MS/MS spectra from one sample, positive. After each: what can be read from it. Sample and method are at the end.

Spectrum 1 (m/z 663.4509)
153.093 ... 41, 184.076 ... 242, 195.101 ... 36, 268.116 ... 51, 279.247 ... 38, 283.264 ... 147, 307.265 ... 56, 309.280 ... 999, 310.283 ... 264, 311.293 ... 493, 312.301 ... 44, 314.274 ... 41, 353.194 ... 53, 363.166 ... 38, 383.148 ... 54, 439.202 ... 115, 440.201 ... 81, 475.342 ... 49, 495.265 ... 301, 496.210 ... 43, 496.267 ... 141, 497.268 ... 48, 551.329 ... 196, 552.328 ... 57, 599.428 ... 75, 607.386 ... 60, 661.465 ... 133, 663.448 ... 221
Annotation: Composition C42H64O4P+; not identified further. This scan alone may not settle the call. RT 496 s.

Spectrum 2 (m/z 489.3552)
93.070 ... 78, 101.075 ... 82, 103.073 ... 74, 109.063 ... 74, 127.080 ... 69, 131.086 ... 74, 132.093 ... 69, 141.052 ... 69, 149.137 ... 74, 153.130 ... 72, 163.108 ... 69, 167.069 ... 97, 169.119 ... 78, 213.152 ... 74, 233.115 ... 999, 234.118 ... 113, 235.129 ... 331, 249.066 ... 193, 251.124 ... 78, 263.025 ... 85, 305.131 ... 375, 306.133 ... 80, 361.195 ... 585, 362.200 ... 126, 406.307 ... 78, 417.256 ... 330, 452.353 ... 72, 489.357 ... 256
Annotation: Tentative composition C28H50NaO5+. RT 497 s.

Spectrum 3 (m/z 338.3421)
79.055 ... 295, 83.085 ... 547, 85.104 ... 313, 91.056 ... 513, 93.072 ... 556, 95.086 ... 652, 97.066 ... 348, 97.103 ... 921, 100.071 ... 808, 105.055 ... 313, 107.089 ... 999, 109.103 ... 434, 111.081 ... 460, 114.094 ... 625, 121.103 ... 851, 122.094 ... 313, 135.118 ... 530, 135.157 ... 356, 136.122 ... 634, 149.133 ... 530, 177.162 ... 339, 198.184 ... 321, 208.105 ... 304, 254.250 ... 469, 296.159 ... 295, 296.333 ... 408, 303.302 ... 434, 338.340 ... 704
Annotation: Tentative composition C22H44NO+. This scan alone may not settle the call. Much of the strong signal is not assigned to this ion. RT 500 s.

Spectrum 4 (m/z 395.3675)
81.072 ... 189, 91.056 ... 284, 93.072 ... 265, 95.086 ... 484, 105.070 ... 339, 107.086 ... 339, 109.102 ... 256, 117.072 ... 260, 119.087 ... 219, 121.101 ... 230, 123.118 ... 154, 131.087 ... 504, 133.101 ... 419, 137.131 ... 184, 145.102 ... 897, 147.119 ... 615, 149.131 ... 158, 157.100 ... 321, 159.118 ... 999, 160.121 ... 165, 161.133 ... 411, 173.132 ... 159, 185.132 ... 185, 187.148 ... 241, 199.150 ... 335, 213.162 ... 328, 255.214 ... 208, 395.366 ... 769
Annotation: Tentative composition C29H47+. RT 502 s.

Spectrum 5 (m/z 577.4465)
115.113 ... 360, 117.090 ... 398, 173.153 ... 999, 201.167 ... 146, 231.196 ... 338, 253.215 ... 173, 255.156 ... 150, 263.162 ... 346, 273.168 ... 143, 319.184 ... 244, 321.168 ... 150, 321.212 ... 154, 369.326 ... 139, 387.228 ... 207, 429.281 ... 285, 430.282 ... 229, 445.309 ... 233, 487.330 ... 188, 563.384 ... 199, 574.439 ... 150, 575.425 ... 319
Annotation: Tentative composition C35H61O6+. RT 502 s.

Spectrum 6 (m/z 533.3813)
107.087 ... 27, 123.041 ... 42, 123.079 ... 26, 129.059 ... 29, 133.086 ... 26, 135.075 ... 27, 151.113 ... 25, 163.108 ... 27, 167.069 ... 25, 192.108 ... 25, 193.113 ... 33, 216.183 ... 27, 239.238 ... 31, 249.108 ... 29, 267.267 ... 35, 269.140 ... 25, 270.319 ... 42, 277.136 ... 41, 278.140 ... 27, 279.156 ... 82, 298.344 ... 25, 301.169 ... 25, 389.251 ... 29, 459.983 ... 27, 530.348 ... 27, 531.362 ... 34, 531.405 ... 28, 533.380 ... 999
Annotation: Composition C30H54NaO6+; not identified further. Another ion of the same compound would help confirm this. RT 507 s.

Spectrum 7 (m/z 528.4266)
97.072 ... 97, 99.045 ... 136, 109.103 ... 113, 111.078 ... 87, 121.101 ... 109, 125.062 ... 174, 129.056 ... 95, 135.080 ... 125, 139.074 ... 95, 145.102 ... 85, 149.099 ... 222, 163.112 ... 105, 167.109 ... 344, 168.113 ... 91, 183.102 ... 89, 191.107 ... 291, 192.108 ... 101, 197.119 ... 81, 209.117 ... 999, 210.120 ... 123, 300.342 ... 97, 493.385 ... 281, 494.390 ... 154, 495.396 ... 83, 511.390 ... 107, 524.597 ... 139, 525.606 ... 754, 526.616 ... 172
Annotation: Tentative composition C30H58NO6+. RT 509 s.

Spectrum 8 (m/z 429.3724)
93.071 ... 65 <C7H9+>, 95.086 ... 118 <C7H11+>, 105.070 ... 57 <C8H9+>, 109.103 ... 60, 119.086 ... 64 <C9H11+>, 131.086 ... 53 <C10H11+>, 133.103 ... 52, 135.082 ... 59 <C9H11O+>, 135.119 ... 72, 145.102 ... 54 <C11H13+>, 147.118 ... 87 <C11H15+>, 157.103 ... 106, 159.120 ... 84, 163.113 ... 104, 163.148 ... 57 <C12H19+>, 173.132 ... 95 <C13H17+>, 175.112 ... 174 <C12H15O+>, 176.119 ... 68 <C12H16O+•>, 185.132 ... 60 <C14H17+>, 201.127 ... 104 <C14H17O+>, 211.149 ... 63 <C16H19+>, 229.161 ... 63, 247.168 ... 56 <C16H23O2+>, 253.195 ... 76, 393.349 ... 149, 411.362 ... 312 <C29H47O+ (loss of H2O)>, 412.365 ... 101, 429.372 ... 999 <C29H49O2+ precursor>
Annotation: Ion C29H49O2+, likely [M+H]+ of C29H48O2; structure open. Likely class: Steroids and steroid derivatives. Estimated probability 0.85. RT 509 s.
Chance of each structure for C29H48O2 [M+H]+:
CCC(CCC(C)C1CCC2C3C(=O)C=C4CC(O)CCC4(C)C3CCC12C)C(C)C 0.24
6alpha-hydroxystigmast-4-en-3-one, CCC(CCC(C)C1CCC2C3CC(O)C4=CC(=O)CCC4(C)C3CCC12C)C(C)C 0.10
CCC(CCC(C)C1CCC2C3C(C=O)=C4CC(O)CCC4(C)C3CCC12C)C(C)C 0.05
none of these 0.61

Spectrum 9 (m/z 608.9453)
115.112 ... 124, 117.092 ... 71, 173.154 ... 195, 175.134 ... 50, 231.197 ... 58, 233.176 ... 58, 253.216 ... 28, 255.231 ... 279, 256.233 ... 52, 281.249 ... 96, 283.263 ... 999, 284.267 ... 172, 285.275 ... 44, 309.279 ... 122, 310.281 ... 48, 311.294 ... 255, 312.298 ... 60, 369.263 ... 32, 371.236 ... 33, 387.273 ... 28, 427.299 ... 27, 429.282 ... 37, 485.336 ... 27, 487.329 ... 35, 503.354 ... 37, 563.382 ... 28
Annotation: Low-mass fragments fit 117.092 C6H13O2+, 115.112 C7H15O+. RT 511 s.

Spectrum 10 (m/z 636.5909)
99.044 ... 19, 107.087 ... 17, 109.104 ... 17, 115.112 ... 23, 141.093 ... 17, 159.139 ... 16, 173.154 ... 63 <C10H21O2+>, 175.132 ... 19, 211.097 ... 16, 231.193 ... 27, 235.125 ... 16, 277.178 ... 16, 281.247 ... 139 <C18H33O2+>, 282.247 ... 16, 283.263 ... 999 <C18H35O2+>, 284.267 ... 220, 285.267 ... 38, 307.261 ... 17, 309.279 ... 786 <C20H37O2+>, 310.282 ... 223, 311.294 ... 281 <C20H39O2+>, 312.296 ... 39, 349.162 ... 19, 369.261 ... 28, 448.329 ... 22, 633.455 ... 19, 634.439 ... 21, 636.590 ... 266 <C40H78NO4+ precursor>
Annotation: Ion C40H78NO4+, likely [M]+ of C40H78NO4; structure open. Estimated probability 0.86. RT 517 s.
Chance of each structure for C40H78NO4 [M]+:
CCCCCCCCC=CCCCCCCCC(=O)OCC[N+](C)(C)CCOC(=O)CCCCCCCCCCCCCCC (in silico) 0.21
none of these 0.79

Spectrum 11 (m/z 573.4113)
109.067 ... 41, 109.100 ... 35, 124.082 ... 38, 133.092 ... 35, 135.120 ... 36, 173.096 ... 35, 177.094 ... 41, 189.113 ... 50 <C9H17O4+>, 193.124 ... 52, 225.077 ... 44 <C11H13O5+>, 227.131 ... 86, 261.141 ... 35, 261.177 ... 36, 267.114 ... 39, 315.161 ... 38, 317.171 ... 999 <C17H26NaO4+>, 318.142 ... 38, 318.179 ... 220 <C17H27NaO4+•>, 319.188 ... 169 <C17H28NaO4+>, 320.194 ... 47, 325.117 ... 36, 355.183 ... 43, 377.219 ... 41, 570.591 ... 43, 570.720 ... 55, 571.442 ... 66, 571.595 ... 73, 573.409 ... 211 <C33H58NaO6+ precursor>
Annotation: Ion C33H58NaO6+, likely [M+Na]+ of C33H58O6; structure open. This scan alone may not settle the call. Estimated probability 0.84. RT 518 s.

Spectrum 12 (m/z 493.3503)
95.089 ... 13, 127.111 ... 23, 242.285 ... 77, 243.281 ... 15, 268.299 ... 41, 269.299 ... 13, 270.315 ... 287, 271.317 ... 49, 298.347 ... 62, 327.253 ... 999 <C19H35O4+>, 328.257 ... 220, 329.259 ... 29, 349.235 ... 83 <C19H34NaO4+>, 350.238 ... 14, 493.349 ... 418 <C27H50NaO6+ precursor>
Annotation: Tentative composition C27H50NaO6+. RT 521 s.

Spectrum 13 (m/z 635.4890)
93.071 ... 27, 95.087 ... 27, 115.112 ... 76 <C7H15O+>, 117.091 ... 62 <C6H13O2+>, 137.060 ... 26, 173.155 ... 219 <C10H21O2+>, 174.159 ... 48, 175.133 ... 50 <C9H19O3+>, 211.093 ... 26, 231.197 ... 69 <C13H27O3+>, 233.174 ... 62 <C12H25O4+>, 251.185 ... 26, 281.248 ... 201 <C18H33O2+>, 282.250 ... 47, 283.263 ... 999 <C18H35O2+>, 284.267 ... 187, 309.278 ... 688 <C20H37O2+>, 310.281 ... 153, 311.217 ... 54, 311.295 ... 180 <C20H39O2+>, 327.254 ... 27, 371.235 ... 27, 377.232 ... 28, 387.266 ... 27, 429.280 ... 51, 493.353 ... 32, 621.413 ... 32, 633.435 ... 89
Annotation: Tentative composition C38H67O7+. This scan alone may not settle the call. Estimated probability 0.84. RT 521 s.

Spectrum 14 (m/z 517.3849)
119.087 ... 37, 126.926 ... 37, 151.109 ... 65 <C8H16NaO+>, 166.131 ... 41, 193.127 ... 60, 196.155 ... 39, 231.101 ... 59, 232.098 ... 40, 233.115 ... 999 <C12H18NaO3+>, 233.237 ... 42, 234.119 ... 145, 235.131 ... 242 <C12H20NaO3+>, 241.156 ... 39, 247.205 ... 37, 251.121 ... 124, 253.138 ... 39, 261.151 ... 75, 270.317 ... 177, 298.347 ... 131, 327.250 ... 42 <C17H36NaO4+>, 327.910 ... 41, 423.287 ... 47, 423.357 ... 40, 514.530 ... 95, 515.354 ... 69, 515.494 ... 62, 515.538 ... 77, 517.386 ... 283 <C30H54NaO5+ precursor>
Annotation: Ion C30H54NaO5+, likely [M+Na]+ of C30H54O5; structure open. This scan alone may not settle the call. Estimated probability 0.82. RT 522 s.

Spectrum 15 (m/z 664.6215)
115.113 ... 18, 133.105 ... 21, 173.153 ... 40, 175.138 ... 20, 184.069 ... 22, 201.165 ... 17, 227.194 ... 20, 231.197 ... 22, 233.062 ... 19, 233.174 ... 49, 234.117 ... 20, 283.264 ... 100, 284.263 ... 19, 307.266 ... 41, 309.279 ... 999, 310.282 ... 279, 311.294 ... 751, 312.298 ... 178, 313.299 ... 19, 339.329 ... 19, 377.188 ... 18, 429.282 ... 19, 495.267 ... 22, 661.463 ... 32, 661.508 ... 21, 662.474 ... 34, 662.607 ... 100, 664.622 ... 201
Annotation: Candidate ion formulas, none certain: C42H82NO4+ (56% of fragment height). Under C42H82NO4+: fragment formulas: 311.294 C20H39O2+, 309.279 C20H37O2+, 283.264 C18H35O2+, 233.174 C12H25O4+. RT 526 s.

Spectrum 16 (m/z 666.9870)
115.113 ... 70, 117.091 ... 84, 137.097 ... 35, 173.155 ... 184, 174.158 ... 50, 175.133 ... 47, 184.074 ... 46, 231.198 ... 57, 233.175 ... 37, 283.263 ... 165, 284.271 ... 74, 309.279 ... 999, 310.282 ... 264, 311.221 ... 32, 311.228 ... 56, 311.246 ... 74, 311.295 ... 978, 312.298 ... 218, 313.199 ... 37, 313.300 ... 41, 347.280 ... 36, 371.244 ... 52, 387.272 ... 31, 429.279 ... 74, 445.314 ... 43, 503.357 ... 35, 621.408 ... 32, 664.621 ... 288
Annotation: Low-mass fragments fit 173.155 C10H21O2+, 115.113 C7H15O+. RT 527 s.

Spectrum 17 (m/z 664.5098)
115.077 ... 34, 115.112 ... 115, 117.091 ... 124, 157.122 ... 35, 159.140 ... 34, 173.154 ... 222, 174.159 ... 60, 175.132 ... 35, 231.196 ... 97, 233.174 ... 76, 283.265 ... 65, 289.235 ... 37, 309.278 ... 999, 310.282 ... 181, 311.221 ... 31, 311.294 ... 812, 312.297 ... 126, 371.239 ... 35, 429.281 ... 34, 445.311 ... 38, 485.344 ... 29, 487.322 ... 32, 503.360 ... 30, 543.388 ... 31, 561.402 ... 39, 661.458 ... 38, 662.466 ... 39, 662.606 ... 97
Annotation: Low-mass fragments fit 117.091 C6H13O2+, 115.112 C7H15O+. RT 530 s.

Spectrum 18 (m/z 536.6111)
95.088 ... 12, 109.065 ... 20, 111.117 ... 10 <C8H15+>, 137.142 ... 10, 208.887 ... 10, 209.118 ... 14, 219.197 ... 10, 240.241 ... 10, 250.145 ... 10, 269.321 ... 10 <C19H41+>, 270.316 ... 67 <C18H40N+>, 271.318 ... 25, 281.138 ... 10, 281.297 ... 11, 282.282 ... 47, 283.270 ... 21, 284.331 ... 46 <C19H42N+>, 297.335 ... 10, 298.346 ... 156 <C20H44N+>, 299.306 ... 31, 299.354 ... 24, 307.150 ... 10, 328.119 ... 11, 395.205 ... 10, 404.771 ... 11, 533.414 ... 10, 534.596 ... 79, 536.612 ... 999 <C37H78N+ precursor>
Annotation: Tentative composition C37H78N+. Likely class: Organonitrogen compounds. Estimated probability 0.80. RT 532 s.

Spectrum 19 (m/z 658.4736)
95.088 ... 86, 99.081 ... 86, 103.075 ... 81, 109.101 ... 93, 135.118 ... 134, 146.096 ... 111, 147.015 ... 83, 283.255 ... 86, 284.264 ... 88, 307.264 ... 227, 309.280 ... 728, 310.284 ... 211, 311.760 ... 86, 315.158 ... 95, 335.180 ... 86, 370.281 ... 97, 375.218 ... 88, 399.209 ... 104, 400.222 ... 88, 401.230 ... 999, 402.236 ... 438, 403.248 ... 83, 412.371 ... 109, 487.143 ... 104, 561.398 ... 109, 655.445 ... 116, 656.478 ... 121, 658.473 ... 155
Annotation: Low-mass fragments fit 146.096 C10H12N+, 135.118 C10H15+, 109.101 C8H13+. RT 534 s.

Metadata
Organism or sample type: Homo sapiens
Acquired on: maXis
Run details: clinical group: transplant recipients, chronic illness; side: Right; material: hand skin swab; method: reverse phase C18, ESI positive, maXis Impact HD; treatment: immunosuppressant therapy after organ transplant; extract: methanol 100%; time: lab visit
Data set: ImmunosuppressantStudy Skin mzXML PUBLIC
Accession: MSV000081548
